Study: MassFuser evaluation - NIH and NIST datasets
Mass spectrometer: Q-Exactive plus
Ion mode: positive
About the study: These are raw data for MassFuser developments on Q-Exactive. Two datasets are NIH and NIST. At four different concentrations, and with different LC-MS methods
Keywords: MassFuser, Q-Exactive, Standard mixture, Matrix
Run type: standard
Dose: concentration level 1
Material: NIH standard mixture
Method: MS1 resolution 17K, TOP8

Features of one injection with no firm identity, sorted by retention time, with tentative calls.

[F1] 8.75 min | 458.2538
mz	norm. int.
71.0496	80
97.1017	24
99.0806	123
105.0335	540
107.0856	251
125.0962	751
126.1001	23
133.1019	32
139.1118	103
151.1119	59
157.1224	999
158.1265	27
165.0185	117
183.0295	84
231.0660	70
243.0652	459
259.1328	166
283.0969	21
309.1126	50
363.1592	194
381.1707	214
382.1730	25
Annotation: Formula candidates: C26H36NO6+ (93% of fragment height). Assuming C26H36NO6+: fragment formulas: 381.1707 C23H25O5+, 363.1592 C23H23O4+, 259.1328 C16H19O3+, 243.0652 C14H11O4+, 231.0660 C13H11O4+, 183.0295 C8H7O5+, 165.0185 C8H5O4+, 157.1224 C9H17O2+, 151.1119 C10H15O+, 139.1118 C9H15O+, 125.0962 C8H13O+, 107.0856 C8H11+, 105.0335 C7H5O+, 99.0806 C6H11O+, 71.0496 C4H7O+. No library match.

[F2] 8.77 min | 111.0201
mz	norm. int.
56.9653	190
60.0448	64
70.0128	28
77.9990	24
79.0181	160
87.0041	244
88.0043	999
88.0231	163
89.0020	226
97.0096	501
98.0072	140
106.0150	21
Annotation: Formula: undetermined. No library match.

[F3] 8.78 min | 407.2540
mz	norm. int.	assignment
72.0811	415	C4H10N+
114.0914	999	C6H12NO+
115.0944	46
118.0863	347	C5H12NO2+
131.0854	29
142.0863	367	C7H12NO2+
145.1014	45	C11H13+
160.0970	521	C7H14NO3+
161.0598	151	C10H9O2+
175.0759	65	C11H11O2+
186.0652	53
187.1484	46	C14H19+
231.1380	360	C15H19O2+ (C7H16N2O3 lost)
232.1415	39
333.1107	23
366.1025	50
367.1523	149
390.2278	89	C22H32NO5+ (NH3 lost)
Annotation: Tentatively Purpuride D, CC(=O)NC(C(=O)OC1CCC(C)(C)C2C=CC3=C(COC3=O)C12C)C(C)C (C22H31NO5, [M+NH4]+). Estimated probability 0.54.
Possible structures for C22H31NO5 [M+NH4]+ (probability): Purpuride D, CC(=O)NC(C(=O)OC1CCC(C)(C)C2C=CC3=C(COC3=O)C12C)C(C)C, p=0.54; something else, p=0.46

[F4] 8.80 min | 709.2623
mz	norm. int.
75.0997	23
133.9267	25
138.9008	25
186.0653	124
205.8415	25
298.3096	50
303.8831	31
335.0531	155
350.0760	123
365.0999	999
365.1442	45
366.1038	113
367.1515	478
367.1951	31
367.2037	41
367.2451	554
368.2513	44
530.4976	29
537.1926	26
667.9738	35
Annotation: Formula candidates: C39H42NaO11+ (78% of fragment height). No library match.

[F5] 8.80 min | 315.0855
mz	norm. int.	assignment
115.0867	15
163.0751	13
271.0594	13
272.0675	14
282.0521	28
299.0541	48	C16H11O6+ (CH4 lost)
300.0623	545	C16H12O6+•
301.0653	45
315.0857	999	precursor
Annotation: [M+H]+ of C17H14O6; probably Jaranol, COc1cc(O)c2c(=O)c(OC)c(-c3ccc(O)cc3)oc2c1 or a near isomer. Estimated probability 0.81.
Possible structures for C17H14O6 [M+H]+ (probability): Jaranol, COc1cc(O)c2c(=O)c(OC)c(-c3ccc(O)cc3)oc2c1, p=0.18; 7,4'-Dihydroxy-3,6-dimethoxyflavone, COc1cc2c(=O)c(OC)c(-c3ccc(O)cc3)oc2cc1O, p=0.04; Ermanin, COc1ccc(-c2oc3cc(O)cc(O)c3c(=O)c2OC)cc1, p=0.04; COc1cc2oc(-c3ccc(O)cc3)c(OC)c(=O)c2cc1O (in silico), p=0.04; something else, p=0.70

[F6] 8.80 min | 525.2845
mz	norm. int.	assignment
145.1013	21
171.1167	27
173.0961	24
189.1277	34
197.1323	34
199.1120	29
215.1435	46	C15H19O+
225.0915	35
225.1270	29
227.1068	120	C15H15O2+
243.1378	75	C16H19O2+
245.1169	80	C15H17O3+
261.1483	999	C16H21O3+
262.1533	184
293.1740	45	C17H25O4+
457.2380	29
475.2475	129	C30H35O5+ (CH6O2 lost)
476.2523	45
493.2592	91	C30H37O6+ (CH4O lost)
494.2633	23
Annotation: Best ion formula, uncertain: C31H41O7+. Estimated probability 0.58.
Possible structures for C31H40O7 [M+H]+ (probability): COC1(C)C2=C(CC(C)(CO)C2)C(=O)C2(CCc3c(CCO)c(C)c4c(c3O2)CC(C)(C(=O)O)C4)C12CC2 (in silico), p=0.18; something else, p=0.82

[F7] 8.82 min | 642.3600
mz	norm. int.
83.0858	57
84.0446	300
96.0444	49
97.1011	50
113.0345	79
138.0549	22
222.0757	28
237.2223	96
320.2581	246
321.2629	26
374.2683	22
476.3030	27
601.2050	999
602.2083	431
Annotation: By mass alone: 113.0345 C4H5N2O2+, 97.1011 C7H13+, 84.0446 C4H6NO+, 83.0858 C6H11+. Possible markers: 84.0446 (glutamate or glutamine fragment). Formula: undetermined. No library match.

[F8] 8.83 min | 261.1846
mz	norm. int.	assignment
57.0704	77	C4H9+
67.0545	42	C5H7+ (C12H18O2 lost)
71.0859	79	C5H11+ (C12H14O2 lost)
77.0388	386	C6H5+ (C11H20O2 lost)
79.0544	48	C6H7+ (C11H18O2 lost)
81.0701	81	C6H9+ (C11H16O2 lost)
91.0544	21
93.0699	25
95.0493	65	C6H7O+ (C11H18O lost)
105.0335	999	C7H5O+ (C10H20O lost)
106.0369	28
107.0493	45	C7H7O+ (C10H18O lost)
117.0700	24
123.1167	29
131.0859	20
141.1276	72	C9H17O+ (C8H8O lost)
205.0492	46
219.0642	37
237.9087	50
261.1844	150	precursor
Annotation: Tentatively 1-phenylundecane-1,3-dione, CCCCCCCCC(=O)CC(=O)c1ccccc1 (C17H24O2, [M+H]+). Estimated probability 0.50.
Possible structures for C17H24O2 [M+H]+ (probability): 1-phenylundecane-1,3-dione, CCCCCCCCC(=O)CC(=O)c1ccccc1, p=0.50; 9-methyl-1-phenyldecane-1,3-dione, CC(C)CCCCCC(=O)CC(=O)c1ccccc1, p=0.03; something else, p=0.47

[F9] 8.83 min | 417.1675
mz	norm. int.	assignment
85.1012	25	C6H13+
107.0858	29	C8H11+
119.0856	138	C9H11+
120.0889	54
121.0293	23	C7H5O2+
163.0396	28	C9H7O3+
165.0829	26
282.0487	36	C14H11NaO5+•
371.1617	183	C23H24NaO3+ (CH2O2 lost)
417.1681	999	precursor
Annotation: C24H26NaO5+; most likely C24H26O5 as [M+Na]+. No structure assigned. This ion alone may not settle the call. Estimated probability 0.71.

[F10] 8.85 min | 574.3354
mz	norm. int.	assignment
72.0810	317	C4H10N+
144.1020	999	C7H14NO2+
145.1055	21
172.0970	430	C8H14NO3+
172.1333	497	C9H18NO2+
272.1480	132	C13H22NO5+
343.2228	393	C17H31N2O5+
371.2198	23
Annotation: C27H48N3O10+; most likely C27H47N3O10 as [M+H]+. No structure assigned. Estimated probability 0.79.
Possible structures for C27H47N3O10 [M+H]+ (probability): COC(=O)C(NC(=O)C(C)OC(=O)C(NC(=O)C(OC(=O)C(NC(=O)C(C)O)C(C)C)C(C)C)C(C)C)C(C)C (in silico), p=0.09; CC(C)CC(NC(=O)C(C)OC(=O)C(NC(=O)C(OC(=O)C(NC(=O)C(C)O)C(C)C)C(C)C)C(C)C)C(=O)O (in silico), p=0.05; something else, p=0.86

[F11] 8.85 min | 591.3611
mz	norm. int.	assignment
72.0810	249	C4H10N+
144.1019	999	C7H14NO2+
145.1049	23
172.0970	466	C8H14NO3+
172.1332	482	C9H18NO2+
272.1497	155	C13H22NO5+
343.2229	578	C17H31N2O5+
344.2246	50
371.2169	134	C18H31N2O6+
514.3118	23
Annotation: Best ion formula, uncertain: C27H51N4O10+. This ion alone may not settle the call. Estimated probability 0.75.

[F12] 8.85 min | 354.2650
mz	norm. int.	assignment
67.0547	141	C5H7+
69.0703	189	C5H9+
70.0654	930	C4H8N+
81.0702	315	C6H9+
83.0857	124	C6H11+
95.0855	479	C7H11+
97.1011	128	C7H13+
109.1012	245	C8H13+
111.1168	52	C8H15+
116.0706	999	C5H10NO2+
119.0857	102	C9H11+
121.1012	59	C9H13+
123.1169	151	C9H15+
133.1014	57	C10H13+
145.1006	46	C11H13+
147.1168	61	C11H15+
159.1170	55	C12H15+ (C8H21NO4 lost)
163.0395	235	C9H7O3+ (C11H29NO lost)
189.0770	47
233.0816	182
241.1943	133	C18H25+ (C2H11NO4 lost)
250.0773	46
267.0607	125
269.0811	149
313.0461	53
336.2527	155	C20H34NO3+ (H2O lost)
337.1432	47
354.2646	443	precursor
Annotation: Best ion formula, uncertain: C20H36NO4+. Estimated probability 0.53.

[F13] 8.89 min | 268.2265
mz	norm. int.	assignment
57.0704	184	C4H9+
67.0546	583	C5H7+
69.0703	103	C5H9+ (C11H21NO2 lost)
74.0967	314	C4H12N+ (C12H18O2 lost)
79.0545	173	C6H7+ (C10H23NO2 lost)
81.0701	270	C6H9+ (C10H21NO2 lost)
83.0494	152	C5H7O+ (C11H23NO lost)
83.0857	60	C6H11+ (C10H19NO2 lost)
85.1013	198	C6H13+ (C10H17NO2 lost)
93.0700	365	C7H9+ (C9H21NO2 lost)
95.0856	188	C7H11+ (C9H19NO2 lost)
107.0855	229	C8H11+ (C8H19NO2 lost)
111.0440	188	C6H7O2+ (C10H23N lost)
113.0961	180	C7H13O+ (C9H17NO lost)
121.1012	159	C9H13+ (C7H17NO2 lost)
149.1326	649	C11H17+ (C5H13NO2 lost)
156.1380	78	C9H18NO+ (C7H12O lost)
157.0287	248
167.1432	70	C11H19O+ (C5H11NO lost)
173.0234	470
185.0233	121
199.0388	291
199.0758	65
201.0182	999
203.0338	523
227.0703	416
241.0864	132
268.2269	388	precursor
Annotation: Best ion formula, uncertain: C16H30NO2+. Estimated probability 0.66.

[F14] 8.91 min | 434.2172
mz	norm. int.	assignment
57.0704	69	C4H9+
67.0546	45	C5H7+
85.0649	155	C5H9O+
169.1224	161	C10H17O2+
199.0391	49	C12H7O3+
199.0754	108	C13H11O2+
201.0183	250
203.0339	388	C11H7O4+
204.0373	25
227.0705	152	C14H11O3+
241.0860	182	C15H13O3+ (C8H19NO4 lost)
269.0806	999
270.0840	99
287.0910	172	C16H15O5+ (C7H17NO2 lost)
371.1493	180	C21H23O6+ (C2H9NO lost)
Annotation: C23H32NO7+; most likely C23H28O7 as [M+NH4]+. No structure assigned. Class: Coumarins and derivatives. Estimated probability 0.94.
Possible structures for C23H28O7 [M+NH4]+ (probability): CCOC(C)(C)C(COc1c2occc2cc2ccc(=O)oc12)OC(=O)CC(C)C (in silico), p=0.16; something else, p=0.84

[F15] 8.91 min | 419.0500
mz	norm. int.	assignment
57.0703	65	C4H9+
67.0547	29
85.0649	126	C5H9O+
169.1224	105
199.0391	40	C12H7O3+
199.0754	100	C13H11O2+
201.0182	221
203.0340	315	C11H7O4+
204.0382	31
227.0705	245	C14H11O3+ (C4H6ClNaO5 lost)
241.0860	171	C15H13O3+ (C3H4ClNaO5 lost)
269.0806	732	C16H13O4+ (C2H4ClNaO4 lost)
270.0839	54
287.0910	99	C16H15O5+ (C2H2ClNaO3 lost)
359.0301	44	C16H13ClNaO6+ (C2H4O2 lost)
371.1494	94
387.0240	163	C17H13ClNaO7+ (CH4O lost)
419.0507	999	precursor
Annotation: Best ion formula, uncertain: C18H17ClNaO8+. This ion alone may not settle the call. Estimated probability 0.66.
